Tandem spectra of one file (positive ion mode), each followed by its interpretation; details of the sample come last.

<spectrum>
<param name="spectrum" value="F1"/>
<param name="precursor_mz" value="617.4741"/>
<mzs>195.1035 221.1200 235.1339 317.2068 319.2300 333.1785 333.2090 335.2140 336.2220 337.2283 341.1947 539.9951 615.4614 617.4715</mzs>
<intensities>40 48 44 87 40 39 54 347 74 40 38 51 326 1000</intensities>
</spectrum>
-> Ion formula probably C36H66NaO6+. This spectrum alone may not be enough to confirm it. Observed at 508 s.

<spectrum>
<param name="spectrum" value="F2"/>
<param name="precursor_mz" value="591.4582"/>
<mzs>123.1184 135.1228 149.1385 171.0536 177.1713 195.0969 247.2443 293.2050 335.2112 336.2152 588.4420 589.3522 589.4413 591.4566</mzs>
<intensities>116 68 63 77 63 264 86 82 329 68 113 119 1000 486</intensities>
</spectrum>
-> Ion formula probably C36H63O6+. This scan alone may not settle the call. Observed at 509 s.

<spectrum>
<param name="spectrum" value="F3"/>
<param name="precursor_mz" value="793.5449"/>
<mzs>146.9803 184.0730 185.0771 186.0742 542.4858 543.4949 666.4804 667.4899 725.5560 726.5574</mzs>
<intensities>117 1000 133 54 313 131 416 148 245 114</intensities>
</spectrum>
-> Ion formula probably C42H79N2NaO8P+. This ion alone may not settle the call. Estimated probability 0.56. Observed at 518 s.

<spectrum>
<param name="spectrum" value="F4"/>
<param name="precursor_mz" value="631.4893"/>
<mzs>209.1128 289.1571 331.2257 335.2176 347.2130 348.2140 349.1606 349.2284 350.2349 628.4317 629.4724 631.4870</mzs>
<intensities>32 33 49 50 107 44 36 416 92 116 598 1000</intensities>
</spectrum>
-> Ion formula probably C39H67O6+. This scan alone may not settle the call. Observed at 531 s.

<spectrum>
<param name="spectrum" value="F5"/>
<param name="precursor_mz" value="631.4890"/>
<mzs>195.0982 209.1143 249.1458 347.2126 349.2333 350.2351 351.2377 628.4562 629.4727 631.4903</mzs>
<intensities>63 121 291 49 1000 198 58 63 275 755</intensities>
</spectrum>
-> Likely formula C37H68O6 ([M+Na]+, ion C37H68NaO6+). Estimated probability 0.73. Observed at 538 s.
Peak formulas, by exact mass: 195.0982: C9H16NaO3+; 209.1143: C10H18NaO3+; 631.4903: C37H68NaO6+ precursor

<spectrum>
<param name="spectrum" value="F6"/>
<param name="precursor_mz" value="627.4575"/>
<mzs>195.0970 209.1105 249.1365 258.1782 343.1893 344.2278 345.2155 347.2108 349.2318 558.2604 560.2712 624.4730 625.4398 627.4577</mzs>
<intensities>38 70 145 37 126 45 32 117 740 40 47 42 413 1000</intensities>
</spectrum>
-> Ion formula probably C37H64NaO6+. This ion alone may not settle the call. Estimated probability 0.54. Observed at 538 s.
Peak formulas, by exact mass: 195.0970: C9H16NaO3+; 349.2318: C19H34NaO4+; 627.4577: C37H64NaO6+ precursor

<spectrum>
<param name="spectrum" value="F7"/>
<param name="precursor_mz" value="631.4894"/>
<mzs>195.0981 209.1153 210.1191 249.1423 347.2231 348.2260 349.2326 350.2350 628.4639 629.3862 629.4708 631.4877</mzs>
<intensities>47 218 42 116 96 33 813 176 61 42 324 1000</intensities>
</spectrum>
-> Likely formula C37H68O6 ([M+Na]+, ion C37H68NaO6+). Estimated probability 0.72. Observed at 539 s.
Peak formulas, by exact mass: 195.0981: C9H16NaO3+; 347.2231: C21H31O4+; 349.2326: C19H34NaO4+; 631.4877: C37H68NaO6+ precursor

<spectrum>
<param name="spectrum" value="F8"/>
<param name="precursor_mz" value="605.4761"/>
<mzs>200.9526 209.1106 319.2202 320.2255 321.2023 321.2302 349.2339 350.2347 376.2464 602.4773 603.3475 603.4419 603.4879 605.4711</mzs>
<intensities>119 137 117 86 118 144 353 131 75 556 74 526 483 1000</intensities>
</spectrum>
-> Ion formula probably C35H66NaO6+. This scan alone may not settle the call. Observed at 540 s.

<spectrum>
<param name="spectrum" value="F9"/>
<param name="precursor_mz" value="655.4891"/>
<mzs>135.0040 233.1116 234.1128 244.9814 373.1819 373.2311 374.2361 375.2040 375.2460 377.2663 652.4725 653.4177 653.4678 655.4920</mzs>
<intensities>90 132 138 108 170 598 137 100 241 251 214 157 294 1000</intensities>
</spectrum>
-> Ion formula probably C39H68NaO6+. This scan alone may not settle the call. Observed at 543 s.

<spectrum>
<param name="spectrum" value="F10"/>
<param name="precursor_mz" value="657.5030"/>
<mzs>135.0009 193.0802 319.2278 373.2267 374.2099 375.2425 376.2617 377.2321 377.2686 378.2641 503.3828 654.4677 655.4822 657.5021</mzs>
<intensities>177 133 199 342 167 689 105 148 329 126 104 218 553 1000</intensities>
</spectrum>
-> Composition C39H70NaO6+; not identified further. This scan alone may not settle the call. Observed at 545 s.

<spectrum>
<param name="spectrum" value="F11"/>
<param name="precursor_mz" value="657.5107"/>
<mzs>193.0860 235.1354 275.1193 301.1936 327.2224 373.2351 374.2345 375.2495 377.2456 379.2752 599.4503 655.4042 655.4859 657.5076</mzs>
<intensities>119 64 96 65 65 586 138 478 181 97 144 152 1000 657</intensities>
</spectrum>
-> Ion formula probably C39H70NaO6+. This scan alone may not settle the call. Observed at 547 s.

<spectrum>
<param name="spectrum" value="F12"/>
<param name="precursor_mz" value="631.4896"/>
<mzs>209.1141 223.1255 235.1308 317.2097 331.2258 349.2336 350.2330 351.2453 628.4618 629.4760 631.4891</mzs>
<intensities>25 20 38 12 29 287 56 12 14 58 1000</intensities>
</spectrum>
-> Likely formula C37H68O6 ([M+Na]+, ion C37H68NaO6+). Estimated probability 0.73. Observed at 547 s.
Peak formulas, by exact mass: 209.1141: C10H18NaO3+; 631.4891: C37H68NaO6+ precursor

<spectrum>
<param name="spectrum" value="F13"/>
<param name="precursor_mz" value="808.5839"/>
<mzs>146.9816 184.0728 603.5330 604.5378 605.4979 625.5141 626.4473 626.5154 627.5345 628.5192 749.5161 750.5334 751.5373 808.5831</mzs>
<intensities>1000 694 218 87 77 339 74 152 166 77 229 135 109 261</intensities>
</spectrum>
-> Composition C46H83NO8P+; not identified further. Class: Glycerophospholipids. Estimated probability 0.93. Observed at 548 s.
Peak formulas, by exact mass: 184.0728: C5H15NO4P+; 603.5330: C39H71O4+; 626.4473: C35H65NO6P+ loss of C11H18O2; 627.5345: C41H71O4+ loss of C5H12NO4P; 749.5161: C43H74O8P+ loss of C3H9N; 808.5831: C46H83NO8P+ precursor

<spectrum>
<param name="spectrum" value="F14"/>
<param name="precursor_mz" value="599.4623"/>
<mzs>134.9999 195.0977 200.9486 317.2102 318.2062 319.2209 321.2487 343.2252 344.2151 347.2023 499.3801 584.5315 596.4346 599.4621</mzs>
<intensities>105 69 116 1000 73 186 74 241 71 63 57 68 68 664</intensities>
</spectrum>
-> Ion formula probably C38H63O5+. This scan alone may not settle the call. Estimated probability 0.73. Observed at 551 s.
Peak formulas, by exact mass: 317.2102: C20H29O3+; 343.2252: C22H31O3+; 499.3801: C32H51O4+ loss of C6H12O; 599.4621: C38H63O5+ precursor

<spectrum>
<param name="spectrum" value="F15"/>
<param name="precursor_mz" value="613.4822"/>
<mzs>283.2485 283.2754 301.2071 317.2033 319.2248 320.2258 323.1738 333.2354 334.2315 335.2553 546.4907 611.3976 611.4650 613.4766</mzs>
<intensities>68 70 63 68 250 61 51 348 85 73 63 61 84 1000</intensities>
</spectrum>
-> Ion formula probably C39H65O5+. This scan alone may not settle the call. Observed at 551 s.

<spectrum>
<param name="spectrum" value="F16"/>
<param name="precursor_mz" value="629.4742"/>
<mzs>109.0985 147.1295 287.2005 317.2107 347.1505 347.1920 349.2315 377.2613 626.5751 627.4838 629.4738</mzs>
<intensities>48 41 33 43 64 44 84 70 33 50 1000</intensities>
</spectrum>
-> Ion formula probably C37H66NaO6+. This scan alone may not settle the call. Observed at 554 s.

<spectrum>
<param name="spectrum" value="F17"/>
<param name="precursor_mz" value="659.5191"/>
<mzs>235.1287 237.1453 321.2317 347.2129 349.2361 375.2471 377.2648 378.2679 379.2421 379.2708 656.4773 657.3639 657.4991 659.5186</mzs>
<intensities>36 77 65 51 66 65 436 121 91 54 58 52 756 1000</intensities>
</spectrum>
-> Ion formula probably C39H72NaO6+. This scan alone may not settle the call. Observed at 558 s.

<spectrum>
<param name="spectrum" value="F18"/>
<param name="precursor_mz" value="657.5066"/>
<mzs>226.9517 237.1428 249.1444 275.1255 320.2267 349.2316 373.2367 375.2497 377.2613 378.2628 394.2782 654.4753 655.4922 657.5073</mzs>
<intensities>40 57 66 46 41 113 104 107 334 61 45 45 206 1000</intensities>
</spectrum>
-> Ion formula probably C39H70NaO6+. This scan alone may not settle the call. Observed at 559 s.

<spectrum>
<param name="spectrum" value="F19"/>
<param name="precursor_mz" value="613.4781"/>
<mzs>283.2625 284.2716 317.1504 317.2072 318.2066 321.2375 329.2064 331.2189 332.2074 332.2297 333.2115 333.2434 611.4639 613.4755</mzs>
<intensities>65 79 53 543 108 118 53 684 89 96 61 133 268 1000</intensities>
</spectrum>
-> Ion formula probably C39H65O5+. This scan alone may not settle the call. Much of the strong signal is not assigned to this ion. Observed at 559 s.

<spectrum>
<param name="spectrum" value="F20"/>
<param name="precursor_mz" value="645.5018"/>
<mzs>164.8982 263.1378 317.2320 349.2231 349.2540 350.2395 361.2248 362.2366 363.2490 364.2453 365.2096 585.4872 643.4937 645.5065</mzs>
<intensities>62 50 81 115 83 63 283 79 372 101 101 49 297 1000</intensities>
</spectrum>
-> Ranked ion formulas (unconfirmed): C35H69N2O8+, score 0.14. Observed at 561 s.

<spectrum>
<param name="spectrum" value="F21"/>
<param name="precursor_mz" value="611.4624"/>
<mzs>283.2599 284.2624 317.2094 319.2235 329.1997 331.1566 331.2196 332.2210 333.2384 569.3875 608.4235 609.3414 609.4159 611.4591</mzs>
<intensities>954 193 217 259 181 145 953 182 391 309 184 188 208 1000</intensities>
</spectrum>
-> Ion formula probably C37H64NaO5+. This scan alone may not settle the call. Observed at 567 s.

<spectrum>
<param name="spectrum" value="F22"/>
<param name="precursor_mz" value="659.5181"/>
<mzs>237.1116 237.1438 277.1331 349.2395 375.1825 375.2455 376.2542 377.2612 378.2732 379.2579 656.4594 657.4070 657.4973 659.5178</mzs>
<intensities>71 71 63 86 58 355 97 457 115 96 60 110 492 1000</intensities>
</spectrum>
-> Ion formula probably C39H72NaO6+. This scan alone may not settle the call. Observed at 568 s.

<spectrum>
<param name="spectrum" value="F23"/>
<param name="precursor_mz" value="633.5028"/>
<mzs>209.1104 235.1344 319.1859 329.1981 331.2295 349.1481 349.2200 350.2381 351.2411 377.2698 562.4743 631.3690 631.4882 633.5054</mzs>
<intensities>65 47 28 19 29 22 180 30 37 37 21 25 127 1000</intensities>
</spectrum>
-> A weak lead: HexCer 28:1;O2, C34H65NO8, [M+NH4]+. This scan alone may not settle the call. Estimated probability 0.69. Observed at 568 s.
Peak formulas, by exact mass: 235.1344: C14H19O3+; 319.1859: C14H27N2O6+; 349.2200: C17H33O7+; 351.2411: C17H35O7+; 633.5054: C34H69N2O8+ precursor

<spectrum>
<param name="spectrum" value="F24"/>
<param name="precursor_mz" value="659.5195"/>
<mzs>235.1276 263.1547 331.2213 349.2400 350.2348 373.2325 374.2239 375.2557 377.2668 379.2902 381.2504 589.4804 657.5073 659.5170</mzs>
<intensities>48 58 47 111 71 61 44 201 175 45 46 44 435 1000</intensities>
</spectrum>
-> Ion formula probably C39H72NaO6+. This scan alone may not settle the call. Observed at 569 s.

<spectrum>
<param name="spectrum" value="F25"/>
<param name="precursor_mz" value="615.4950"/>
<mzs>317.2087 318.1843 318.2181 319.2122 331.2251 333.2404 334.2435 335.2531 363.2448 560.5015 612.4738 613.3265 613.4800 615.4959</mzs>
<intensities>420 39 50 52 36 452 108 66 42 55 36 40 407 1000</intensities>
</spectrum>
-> Ion formula probably C39H67O5+. Estimated probability 0.54. Observed at 570 s.
Peak formulas, by exact mass: 317.2087: C20H29O3+; 331.2251: C21H31O3+; 333.2404: C21H33O3+; 615.4959: C39H67O5+ precursor

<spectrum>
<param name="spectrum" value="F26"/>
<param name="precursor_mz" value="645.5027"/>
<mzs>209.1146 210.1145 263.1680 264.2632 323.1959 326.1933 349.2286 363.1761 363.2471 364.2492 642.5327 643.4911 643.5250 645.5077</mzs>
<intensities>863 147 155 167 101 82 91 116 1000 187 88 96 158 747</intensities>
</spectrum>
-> Ranked ion formulas (unconfirmed): C35H69N2O8+, score 0.09. Observed at 573 s.

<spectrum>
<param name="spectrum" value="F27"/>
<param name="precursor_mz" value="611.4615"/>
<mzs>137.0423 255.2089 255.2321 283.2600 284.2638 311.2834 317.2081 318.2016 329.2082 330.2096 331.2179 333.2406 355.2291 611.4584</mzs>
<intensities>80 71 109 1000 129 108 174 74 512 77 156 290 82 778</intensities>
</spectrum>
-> Ion formula probably C37H64NaO5+. Observed at 573 s.
Peak formulas, by exact mass: 255.2321: C16H31O2+; 283.2600: C18H35O2+; 611.4584: C37H64NaO5+ precursor

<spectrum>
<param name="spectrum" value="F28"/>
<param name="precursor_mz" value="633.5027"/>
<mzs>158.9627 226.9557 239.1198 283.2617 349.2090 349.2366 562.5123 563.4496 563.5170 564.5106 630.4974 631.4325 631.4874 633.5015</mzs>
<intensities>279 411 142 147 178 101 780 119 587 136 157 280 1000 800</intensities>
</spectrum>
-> Ion formula probably C34H69N2O8+. This scan alone may not settle the call. Observed at 575 s.

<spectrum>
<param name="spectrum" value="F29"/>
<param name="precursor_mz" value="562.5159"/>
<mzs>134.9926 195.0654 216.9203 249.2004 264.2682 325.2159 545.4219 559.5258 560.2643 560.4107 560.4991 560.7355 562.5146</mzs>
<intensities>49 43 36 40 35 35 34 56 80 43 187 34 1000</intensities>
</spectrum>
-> Ion formula probably C36H68NO3+. This scan alone may not settle the call. Observed at 577 s.

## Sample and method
Source given for the study: animalia
Acquired on: maXis
Preparation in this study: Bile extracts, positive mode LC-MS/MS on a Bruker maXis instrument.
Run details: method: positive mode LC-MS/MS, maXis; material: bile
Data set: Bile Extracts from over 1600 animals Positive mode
